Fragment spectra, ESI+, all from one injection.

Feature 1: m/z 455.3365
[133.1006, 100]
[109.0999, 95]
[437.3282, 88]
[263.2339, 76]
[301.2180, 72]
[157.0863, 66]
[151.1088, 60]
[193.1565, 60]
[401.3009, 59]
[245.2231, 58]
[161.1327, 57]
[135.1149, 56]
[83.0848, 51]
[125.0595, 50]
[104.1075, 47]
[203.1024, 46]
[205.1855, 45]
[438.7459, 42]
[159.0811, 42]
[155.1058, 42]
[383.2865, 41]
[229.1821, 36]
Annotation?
Ion formula probably C26H47O6+.

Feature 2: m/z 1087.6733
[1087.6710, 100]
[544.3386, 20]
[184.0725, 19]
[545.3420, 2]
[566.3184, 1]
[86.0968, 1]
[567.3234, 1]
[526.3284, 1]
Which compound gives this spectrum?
Ion formula C56H101N2O14P2+; adduct and structure open.

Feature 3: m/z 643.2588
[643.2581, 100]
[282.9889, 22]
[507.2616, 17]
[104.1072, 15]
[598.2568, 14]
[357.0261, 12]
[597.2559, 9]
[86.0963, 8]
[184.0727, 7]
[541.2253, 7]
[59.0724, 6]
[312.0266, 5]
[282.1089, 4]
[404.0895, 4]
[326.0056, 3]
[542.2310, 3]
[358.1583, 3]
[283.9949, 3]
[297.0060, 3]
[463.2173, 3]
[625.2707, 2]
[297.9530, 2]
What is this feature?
Low-mass fragments fit 104.1072 C5H14NO+, 86.0963 C5H12N+. Possible markers: 104.1072 (choline). No formula scored well. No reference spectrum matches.

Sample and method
Organism or sample type: Homo sapiens
Acquired on: 6545 Q-TOF LC/MS
Study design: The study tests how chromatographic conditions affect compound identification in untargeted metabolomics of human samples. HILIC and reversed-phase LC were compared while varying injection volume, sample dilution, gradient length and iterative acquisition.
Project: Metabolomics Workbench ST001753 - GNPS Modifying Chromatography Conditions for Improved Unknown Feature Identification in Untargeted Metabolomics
